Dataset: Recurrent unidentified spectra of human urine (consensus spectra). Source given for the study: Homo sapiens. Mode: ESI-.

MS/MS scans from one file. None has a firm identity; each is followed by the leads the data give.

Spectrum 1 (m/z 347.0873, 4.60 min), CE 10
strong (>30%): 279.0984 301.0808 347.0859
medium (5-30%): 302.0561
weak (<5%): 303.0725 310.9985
Ranked ion formulas (unconfirmed): C16H15N2O7- (84% of fragment height). Neutral losses: CH2O2 to 301.0808.

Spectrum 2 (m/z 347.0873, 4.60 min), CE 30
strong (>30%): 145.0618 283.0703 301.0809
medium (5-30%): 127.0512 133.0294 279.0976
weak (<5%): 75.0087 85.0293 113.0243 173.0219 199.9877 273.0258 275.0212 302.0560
Ranked ion formulas (unconfirmed): C16H15N2O7- (91% of fragment height). Neutral losses: CH2O2 to 301.0809, CH2O2 + H2O to 283.0703.

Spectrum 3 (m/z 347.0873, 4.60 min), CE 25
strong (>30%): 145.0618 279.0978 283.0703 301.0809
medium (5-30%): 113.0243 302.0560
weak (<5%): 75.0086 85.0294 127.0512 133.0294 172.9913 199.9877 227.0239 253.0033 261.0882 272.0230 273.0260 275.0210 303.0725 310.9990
Ranked ion formulas (unconfirmed): C16H15N2O7- (93% of fragment height). Neutral losses: CH2O2 to 301.0809, CH2O2 + H2O to 283.0703. Fragments with one fitting formula: 113.0243 C5H5O3-.

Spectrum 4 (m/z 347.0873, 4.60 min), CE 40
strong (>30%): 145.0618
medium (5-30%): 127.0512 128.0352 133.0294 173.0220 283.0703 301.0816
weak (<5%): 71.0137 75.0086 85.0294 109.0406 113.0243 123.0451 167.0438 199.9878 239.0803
Ranked ion formulas (unconfirmed): C14H14F3N2O5- (97% of fragment height). Neutral losses: CH2O2 + H2O to 283.0703. Fragments with one fitting formula: 128.0352 C5H6NO3-.

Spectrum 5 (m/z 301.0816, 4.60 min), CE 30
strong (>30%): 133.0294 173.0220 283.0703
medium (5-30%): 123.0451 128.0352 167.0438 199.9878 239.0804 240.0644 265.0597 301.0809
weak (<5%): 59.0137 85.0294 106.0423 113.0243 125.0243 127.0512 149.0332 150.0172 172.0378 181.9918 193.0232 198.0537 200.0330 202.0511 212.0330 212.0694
Ranked ion formulas (unconfirmed): C8H18N2O8P- (97% of fragment height). If C8H18N2O8P-: fragments: 283.0703 C8H16N2O7P-, 265.0597 C8H14N2O6P-, 240.0644 C7H15NO6P-, 239.0804 C7H16N2O5P-, 173.0220 C3H10O6P-, 172.0378 C3H11NO5P-, 133.0294 C8H5O2-, 128.0352 C5H6NO3-, 123.0451 C7H7O2-. Neutral losses: H2O to 283.0703.

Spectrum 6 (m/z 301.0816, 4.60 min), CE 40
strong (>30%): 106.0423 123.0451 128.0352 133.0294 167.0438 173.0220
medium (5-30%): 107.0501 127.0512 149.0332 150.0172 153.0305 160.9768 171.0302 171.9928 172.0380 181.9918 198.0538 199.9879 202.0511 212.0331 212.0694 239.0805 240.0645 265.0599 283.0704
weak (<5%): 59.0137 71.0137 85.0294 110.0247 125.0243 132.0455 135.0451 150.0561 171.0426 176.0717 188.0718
Ranked ion formulas (unconfirmed): C8H18N2O8P- (97% of fragment height). Neutral losses: H2O to 283.0704, C5H7NO3 to 172.0380. Fragments with one fitting formula: 128.0352 C5H6NO3-.

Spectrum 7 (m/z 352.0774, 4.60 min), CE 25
strong (>30%): 241.0831 [C10H13N2O5-] 284.0890 [C11H14N3O6- loss of CHNaO2]
medium (5-30%): 109.0406 [C5H5N2O-] 151.0512 [C7H7N2O2-] 152.0464 [C6H6N3O2-] 194.0571 [C8H8N3O3-]
weak (<5%): 108.0454 177.0281 262.0446 [C9H9N3NaO5- loss of C3H6O3]
Likely formula C12H17N3O8 ([M+Na-2H]-, ion C12H15N3NaO8-). Another ion of the same compound would help confirm this.

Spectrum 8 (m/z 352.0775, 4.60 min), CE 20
strong (>30%): 284.0891 [C11H14N3O6- loss of CHNaO2]
medium (5-30%): 152.0465 [C6H6N3O2-] 241.0832 [C10H13N2O5-]
weak (<5%): 262.0446 352.0786 [C12H15N3NaO8- precursor]
Likely formula C12H17N3O8 ([M+Na-2H]-, ion C12H15N3NaO8-). Another ion of the same compound would help confirm this.

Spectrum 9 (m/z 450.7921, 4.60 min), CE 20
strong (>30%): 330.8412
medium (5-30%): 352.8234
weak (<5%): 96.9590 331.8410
Reads as inorganic or metal-containing ion.

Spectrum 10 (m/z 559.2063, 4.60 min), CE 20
strong (>30%): 279.0988 [C13H15N2O5-]
medium (5-30%): 145.0618 [C5H9N2O3-]
The ion is C26H31N4O10-. This scan alone may not settle the call.

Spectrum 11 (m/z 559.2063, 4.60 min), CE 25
strong (>30%): 279.0988 [C13H15N2O5-]
medium (5-30%): 145.0618 [C5H9N2O3-]
The ion is C26H31N4O10-. This scan alone may not settle the call.

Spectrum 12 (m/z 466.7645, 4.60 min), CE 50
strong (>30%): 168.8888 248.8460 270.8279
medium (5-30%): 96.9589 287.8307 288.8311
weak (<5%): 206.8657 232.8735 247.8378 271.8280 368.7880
Reads as inorganic or metal-containing ion.

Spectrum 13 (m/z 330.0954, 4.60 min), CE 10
strong (>30%): 284.0891 [C11H14N3O6- loss of CH2O2] 330.0958 [C12H16N3O8- precursor]
medium (5-30%): 196.0728 [C8H10N3O3-] 240.0856 271.0575 [C10H11N2O7- loss of C2H5NO] 286.1047 [C11H16N3O6- loss of CO2]
weak (<5%): 137.0355 139.0148 [C5H3N2O3-] 139.0513 152.0829 [C7H10N3O-] 168.0779 181.9917 218.1036 226.0835 [C9H12N3O4-] 243.0529 244.0944 288.0841
Ion formula probably C12H16N3O8-.

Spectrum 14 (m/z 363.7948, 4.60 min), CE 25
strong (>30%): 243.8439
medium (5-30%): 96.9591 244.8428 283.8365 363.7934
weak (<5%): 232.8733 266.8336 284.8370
Reads as inorganic or metal-containing ion.

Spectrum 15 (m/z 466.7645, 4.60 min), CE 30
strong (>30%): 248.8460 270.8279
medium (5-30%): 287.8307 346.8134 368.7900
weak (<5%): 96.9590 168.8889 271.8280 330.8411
Reads as inorganic or metal-containing ion.

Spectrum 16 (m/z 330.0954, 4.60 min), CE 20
strong (>30%): 152.0829 [C7H10N3O-] 196.0728 [C8H10N3O3-] 240.0856 284.0892 [C11H14N3O6- loss of CH2O2] 330.0954 [C12H16N3O8- precursor]
medium (5-30%): 84.0090 [C3H2NO2-] 88.9879 [C2HO4-] 93.0457 [C5H5N2-] 94.0297 [C5H4NO-] 95.0250 [C4H3N2O-] 109.0407 [C5H5N2O-] 111.0563 [C5H7N2O-] 137.0356 [C6H5N2O2-] 138.0434 139.0148 [C5H3N2O3-] 139.0512 [C6H7N2O2-] 152.0465 [C6H6N3O2-] 153.0669 [C7H9N2O2-] 154.0621 [C6H8N3O2-] 155.0462 [C6H7N2O3-] 166.0622 [C7H8N3O2-] 168.0778 [C7H10N3O2-] 194.0936 [C9H12N3O2-] 218.1035 [C9H16NO5-] 226.0835 [C9H12N3O4-] 241.0830 [C10H13N2O5- loss of C2H3NO3] 243.0530 271.0575 [C10H11N2O7- loss of C2H5NO] 286.1048 [C11H16N3O6- loss of CO2] 288.0843 [C10H14N3O7- loss of C2H2O]
weak (<5%): 96.0090 113.0244 195.0775 242.0495 244.0941 245.0781
Ion formula probably C12H16N3O8-.
